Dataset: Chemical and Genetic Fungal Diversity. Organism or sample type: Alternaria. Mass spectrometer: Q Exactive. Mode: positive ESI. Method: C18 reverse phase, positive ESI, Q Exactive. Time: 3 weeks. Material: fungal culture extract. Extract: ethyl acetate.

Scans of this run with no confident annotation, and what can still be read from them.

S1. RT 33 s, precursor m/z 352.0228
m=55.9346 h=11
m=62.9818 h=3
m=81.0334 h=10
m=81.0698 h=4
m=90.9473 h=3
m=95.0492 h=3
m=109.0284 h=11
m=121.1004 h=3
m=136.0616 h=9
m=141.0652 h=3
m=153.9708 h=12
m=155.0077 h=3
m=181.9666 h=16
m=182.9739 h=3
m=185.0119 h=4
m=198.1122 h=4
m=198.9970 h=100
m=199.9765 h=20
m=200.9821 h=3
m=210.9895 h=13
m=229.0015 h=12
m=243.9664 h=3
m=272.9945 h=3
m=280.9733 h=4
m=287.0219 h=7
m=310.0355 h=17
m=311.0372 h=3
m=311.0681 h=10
Fragments with one fitting formula: 136.0616 C5H6N5+, 109.0284 C6H5O2+, 81.0334 C5H5O+. No confident formula. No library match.

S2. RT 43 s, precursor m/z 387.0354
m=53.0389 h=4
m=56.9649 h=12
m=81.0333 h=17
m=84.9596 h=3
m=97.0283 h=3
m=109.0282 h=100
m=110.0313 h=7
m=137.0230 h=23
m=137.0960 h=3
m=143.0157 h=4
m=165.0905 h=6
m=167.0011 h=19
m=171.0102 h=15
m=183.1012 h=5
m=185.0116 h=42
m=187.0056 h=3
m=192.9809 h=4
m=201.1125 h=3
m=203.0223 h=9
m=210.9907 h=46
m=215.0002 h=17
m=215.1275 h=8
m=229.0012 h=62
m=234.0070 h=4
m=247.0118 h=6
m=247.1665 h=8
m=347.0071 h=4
Fragments with one fitting formula: 109.0282 C6H5O2+, 81.0333 C5H5O+. No confident formula. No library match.

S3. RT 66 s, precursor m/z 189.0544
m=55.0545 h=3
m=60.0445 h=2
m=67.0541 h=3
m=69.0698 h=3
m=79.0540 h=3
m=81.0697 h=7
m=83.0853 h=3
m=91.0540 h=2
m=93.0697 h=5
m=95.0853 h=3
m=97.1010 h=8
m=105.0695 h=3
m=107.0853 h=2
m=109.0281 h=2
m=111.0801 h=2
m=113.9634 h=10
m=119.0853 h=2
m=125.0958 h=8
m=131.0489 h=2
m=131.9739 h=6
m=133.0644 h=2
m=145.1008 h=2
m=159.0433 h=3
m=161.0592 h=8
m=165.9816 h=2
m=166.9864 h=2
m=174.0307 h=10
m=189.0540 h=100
Best ion formula, uncertain: C11H9O3+. Possibly formed in the source.

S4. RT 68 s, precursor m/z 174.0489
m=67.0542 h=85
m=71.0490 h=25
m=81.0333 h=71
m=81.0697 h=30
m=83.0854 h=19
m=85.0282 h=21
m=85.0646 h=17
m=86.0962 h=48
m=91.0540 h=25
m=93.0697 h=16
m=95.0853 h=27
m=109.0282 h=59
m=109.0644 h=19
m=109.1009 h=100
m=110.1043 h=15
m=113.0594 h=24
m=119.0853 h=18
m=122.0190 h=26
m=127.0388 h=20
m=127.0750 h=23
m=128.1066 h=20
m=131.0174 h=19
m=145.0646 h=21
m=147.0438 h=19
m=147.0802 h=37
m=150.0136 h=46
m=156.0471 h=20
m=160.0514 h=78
No confident formula. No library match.

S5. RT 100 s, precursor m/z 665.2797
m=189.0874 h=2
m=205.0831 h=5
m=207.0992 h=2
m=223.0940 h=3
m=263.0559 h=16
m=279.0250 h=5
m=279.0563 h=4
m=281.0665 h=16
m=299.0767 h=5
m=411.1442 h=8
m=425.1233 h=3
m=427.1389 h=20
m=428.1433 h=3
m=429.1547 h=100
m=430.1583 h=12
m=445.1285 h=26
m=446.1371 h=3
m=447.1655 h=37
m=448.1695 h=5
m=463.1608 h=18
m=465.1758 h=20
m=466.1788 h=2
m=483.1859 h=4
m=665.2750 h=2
Tentative formulas, best first: C34H41N4O10+ (score 0.09, explains 94%). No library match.

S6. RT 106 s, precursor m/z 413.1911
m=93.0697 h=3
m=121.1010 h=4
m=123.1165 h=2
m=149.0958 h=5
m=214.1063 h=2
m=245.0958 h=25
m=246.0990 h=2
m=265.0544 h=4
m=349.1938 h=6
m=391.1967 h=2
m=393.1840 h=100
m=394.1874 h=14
Precursor loses HF to 393.1840. Fragments with one fitting formula: 149.0958 C10H13O+. No confident formula. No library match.

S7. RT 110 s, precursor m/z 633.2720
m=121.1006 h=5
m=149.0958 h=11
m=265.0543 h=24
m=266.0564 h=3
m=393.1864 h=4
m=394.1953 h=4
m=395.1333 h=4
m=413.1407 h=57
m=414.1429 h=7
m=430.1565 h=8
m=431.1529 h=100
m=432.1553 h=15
Fragments with one fitting formula: 149.0958 C10H13O+, 121.1006 C9H13+. No confident formula. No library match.

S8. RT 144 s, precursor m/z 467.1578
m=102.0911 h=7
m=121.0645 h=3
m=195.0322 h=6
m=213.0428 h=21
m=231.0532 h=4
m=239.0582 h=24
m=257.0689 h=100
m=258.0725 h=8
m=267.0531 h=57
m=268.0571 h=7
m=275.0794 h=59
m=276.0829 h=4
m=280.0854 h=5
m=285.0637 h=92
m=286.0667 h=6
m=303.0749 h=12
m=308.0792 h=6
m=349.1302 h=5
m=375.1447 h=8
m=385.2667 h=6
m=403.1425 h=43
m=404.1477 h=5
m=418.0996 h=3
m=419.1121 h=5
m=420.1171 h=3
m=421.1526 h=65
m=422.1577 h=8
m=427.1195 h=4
Precursor loses CH2O2 to 421.1526, CH2O2 + H2O to 403.1425. Tentative formulas, best first: C20H27N4O7S+ (score 0.50, explains 94%). The first would be C20H26N4O7S as [M+H]+. If C20H27N4O7S+: fragments: 421.1526 C19H25N4O5S+, 403.1425 C19H23N4O4S+, 308.0792 C11H18NO7S+, 285.0637 C10H13N4O4S+, 275.0794 C9H15N4O4S+, 102.0911 C5H12NO+. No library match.

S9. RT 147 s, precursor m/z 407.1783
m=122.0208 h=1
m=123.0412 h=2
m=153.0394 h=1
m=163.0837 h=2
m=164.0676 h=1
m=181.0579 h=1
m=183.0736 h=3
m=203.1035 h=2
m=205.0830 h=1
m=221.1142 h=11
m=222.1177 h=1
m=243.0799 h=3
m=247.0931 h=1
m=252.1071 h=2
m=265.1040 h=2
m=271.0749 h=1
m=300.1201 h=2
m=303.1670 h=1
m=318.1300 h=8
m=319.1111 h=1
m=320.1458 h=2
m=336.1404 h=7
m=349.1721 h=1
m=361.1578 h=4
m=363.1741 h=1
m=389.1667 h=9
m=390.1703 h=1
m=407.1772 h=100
Best ion formula, uncertain: C18H28N2NaO7+. Another ion of the same compound would help confirm this. (p = 0.50).
Peak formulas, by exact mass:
122.0208: C4H5NNaO2+
123.0412: C5H8NaO2+
153.0394: C4H9O6+
163.0837: C7H12N2NaO+
164.0676: C7H11NNaO2+
181.0579: C6H10N2NaO3+
183.0736: C6H12N2NaO3+
203.1035: C11H16NaO2+
205.0830: C10H14NaO3+
221.1142: C11H18NaO3+
247.0931: C12H16NaO4+
252.1071: C9H18NO7+
265.1040: C12H18NaO5+
300.1201: C15H19NNaO4+
303.1670: C15H24N2NaO3+
318.1300: C15H21NNaO5+
320.1458: C15H23NNaO5+
336.1404: C15H23NNaO6+
349.1721: C16H26N2NaO5+
389.1667: C18H26N2NaO6+
407.1772: C18H28N2NaO7+ precursor

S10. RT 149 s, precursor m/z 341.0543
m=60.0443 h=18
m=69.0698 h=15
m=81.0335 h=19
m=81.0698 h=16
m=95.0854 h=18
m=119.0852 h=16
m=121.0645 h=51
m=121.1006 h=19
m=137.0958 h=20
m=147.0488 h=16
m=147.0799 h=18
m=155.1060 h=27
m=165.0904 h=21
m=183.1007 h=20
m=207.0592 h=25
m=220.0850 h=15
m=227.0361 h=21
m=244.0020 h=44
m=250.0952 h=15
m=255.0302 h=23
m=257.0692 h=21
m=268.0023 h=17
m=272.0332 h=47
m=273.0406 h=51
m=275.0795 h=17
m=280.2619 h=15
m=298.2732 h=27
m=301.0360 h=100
Fragments with one fitting formula: 155.1060 C9H15O2+, 137.0958 C9H13O+, 121.1006 C9H13+, 121.0645 C8H9O+, 119.0852 C9H11+, 95.0854 C7H11+, 81.0698 C6H9+, 81.0335 C5H5O+, 69.0698 C5H9+, 60.0443 C2H6NO+. Tentative formulas, best first: C12H13N4O6S+ (score 0.38, explains 81%). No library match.

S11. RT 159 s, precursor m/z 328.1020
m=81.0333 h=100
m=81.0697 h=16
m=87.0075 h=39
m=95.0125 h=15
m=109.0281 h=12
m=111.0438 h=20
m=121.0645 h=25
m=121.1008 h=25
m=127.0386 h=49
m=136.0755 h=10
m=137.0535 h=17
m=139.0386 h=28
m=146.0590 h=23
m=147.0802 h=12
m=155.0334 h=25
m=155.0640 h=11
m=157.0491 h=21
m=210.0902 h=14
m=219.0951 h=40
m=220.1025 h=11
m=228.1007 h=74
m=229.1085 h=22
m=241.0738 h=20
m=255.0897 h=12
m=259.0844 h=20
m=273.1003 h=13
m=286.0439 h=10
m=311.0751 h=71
The ion is C14H18NO8+. This scan alone may not settle the call. (p = 0.93).
Peak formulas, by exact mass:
81.0333: C5H5O+
81.0697: C6H9+
87.0075: C3H3O3+
95.0125: C5H3O2+
109.0281: C6H5O2+
111.0438: C6H7O2+
121.0645: C8H9O+
121.1008: C9H13+
127.0386: C6H7O3+
139.0386: C7H7O3+
147.0802: C10H11O+
155.0334: C7H7O4+
157.0491: C7H9O4+
311.0751: C14H15O8+

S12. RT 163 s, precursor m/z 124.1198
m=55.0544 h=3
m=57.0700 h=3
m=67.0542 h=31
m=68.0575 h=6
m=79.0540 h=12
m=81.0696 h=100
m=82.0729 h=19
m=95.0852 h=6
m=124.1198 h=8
The ion is C9H15+. The selected precursor is its M+1 isotope peak. (p = 0.98)

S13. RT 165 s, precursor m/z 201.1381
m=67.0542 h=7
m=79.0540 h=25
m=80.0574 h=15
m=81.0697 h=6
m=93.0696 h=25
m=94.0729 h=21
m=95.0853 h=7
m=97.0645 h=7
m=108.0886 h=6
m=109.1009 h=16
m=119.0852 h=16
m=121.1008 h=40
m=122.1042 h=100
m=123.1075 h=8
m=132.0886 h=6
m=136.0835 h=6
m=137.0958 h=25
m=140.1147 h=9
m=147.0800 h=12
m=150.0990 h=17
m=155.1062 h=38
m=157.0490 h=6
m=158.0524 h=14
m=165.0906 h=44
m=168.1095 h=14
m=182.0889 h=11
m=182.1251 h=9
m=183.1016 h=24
Fragments with one fitting formula: 121.1008 C9H13+, 119.0852 C9H11+, 95.0853 C7H11+, 93.0696 C7H9+, 81.0697 C6H9+, 79.0540 C6H7+, 67.0542 C5H7+. No confident formula. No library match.

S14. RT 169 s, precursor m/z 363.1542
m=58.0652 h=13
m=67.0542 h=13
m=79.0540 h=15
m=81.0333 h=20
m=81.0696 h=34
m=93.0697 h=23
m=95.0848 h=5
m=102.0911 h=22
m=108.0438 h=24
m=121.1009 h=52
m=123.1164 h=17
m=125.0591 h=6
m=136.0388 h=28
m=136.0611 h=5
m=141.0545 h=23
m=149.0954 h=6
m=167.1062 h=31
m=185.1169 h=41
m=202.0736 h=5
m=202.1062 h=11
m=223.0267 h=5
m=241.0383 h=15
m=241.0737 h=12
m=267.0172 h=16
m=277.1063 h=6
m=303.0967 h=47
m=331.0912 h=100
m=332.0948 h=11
Fragments with one fitting formula: 149.0954 C10H13O+, 141.0545 C7H9O3+, 136.0611 C5H6N5+, 125.0591 C7H9O2+, 123.1164 C9H15+, 121.1009 C9H13+, 108.0438 C6H6NO+, 102.0911 C5H12NO+, 95.0848 C7H11+, 93.0697 C7H9+, 81.0696 C6H9+, 81.0333 C5H5O+, 79.0540 C6H7+, 67.0542 C5H7+, 58.0652 C3H8N+. No confident formula. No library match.

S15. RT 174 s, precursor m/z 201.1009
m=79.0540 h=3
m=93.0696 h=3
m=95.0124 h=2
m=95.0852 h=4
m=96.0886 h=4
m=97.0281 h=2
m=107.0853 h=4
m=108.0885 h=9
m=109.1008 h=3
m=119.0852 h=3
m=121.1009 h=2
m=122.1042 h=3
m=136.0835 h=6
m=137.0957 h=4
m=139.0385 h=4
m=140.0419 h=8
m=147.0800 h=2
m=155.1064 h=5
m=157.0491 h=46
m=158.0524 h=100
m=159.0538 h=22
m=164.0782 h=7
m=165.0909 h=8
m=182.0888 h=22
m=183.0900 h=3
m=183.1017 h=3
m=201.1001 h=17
Fragments with one fitting formula: 157.0491 C7H9O4+. No confident formula. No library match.

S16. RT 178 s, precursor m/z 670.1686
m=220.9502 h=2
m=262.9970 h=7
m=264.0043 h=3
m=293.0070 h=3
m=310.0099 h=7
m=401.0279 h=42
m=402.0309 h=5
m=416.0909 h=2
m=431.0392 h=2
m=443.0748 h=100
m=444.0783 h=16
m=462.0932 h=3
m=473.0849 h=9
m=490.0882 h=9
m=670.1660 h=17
Tentative formulas, best first: C39H28NO10+ (score 0.31, explains 95%). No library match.

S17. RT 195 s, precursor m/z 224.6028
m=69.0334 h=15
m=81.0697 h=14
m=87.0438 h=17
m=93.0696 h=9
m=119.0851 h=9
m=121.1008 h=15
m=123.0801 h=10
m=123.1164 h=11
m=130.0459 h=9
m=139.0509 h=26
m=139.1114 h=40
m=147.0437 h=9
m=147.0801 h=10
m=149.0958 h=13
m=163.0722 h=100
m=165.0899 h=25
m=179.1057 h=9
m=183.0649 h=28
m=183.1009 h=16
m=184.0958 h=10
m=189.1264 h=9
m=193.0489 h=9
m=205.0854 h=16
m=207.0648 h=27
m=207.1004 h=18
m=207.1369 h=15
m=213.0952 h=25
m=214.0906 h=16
No confident formula. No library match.

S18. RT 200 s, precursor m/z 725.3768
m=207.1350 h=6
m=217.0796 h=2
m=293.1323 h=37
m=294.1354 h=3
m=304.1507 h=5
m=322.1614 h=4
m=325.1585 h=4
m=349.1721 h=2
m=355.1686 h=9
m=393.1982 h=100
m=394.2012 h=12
No confident formula. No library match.

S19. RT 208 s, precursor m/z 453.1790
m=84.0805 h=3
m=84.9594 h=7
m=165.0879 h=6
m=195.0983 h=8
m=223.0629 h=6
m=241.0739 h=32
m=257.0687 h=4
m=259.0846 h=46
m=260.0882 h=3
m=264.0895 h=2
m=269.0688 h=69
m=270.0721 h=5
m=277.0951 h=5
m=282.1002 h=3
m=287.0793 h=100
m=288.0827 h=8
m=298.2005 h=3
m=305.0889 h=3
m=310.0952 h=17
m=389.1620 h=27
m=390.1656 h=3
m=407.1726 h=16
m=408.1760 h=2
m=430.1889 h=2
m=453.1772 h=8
Precursor loses CH2O2 to 407.1726, CH2O2 + H2O to 389.1620. No confident formula. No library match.
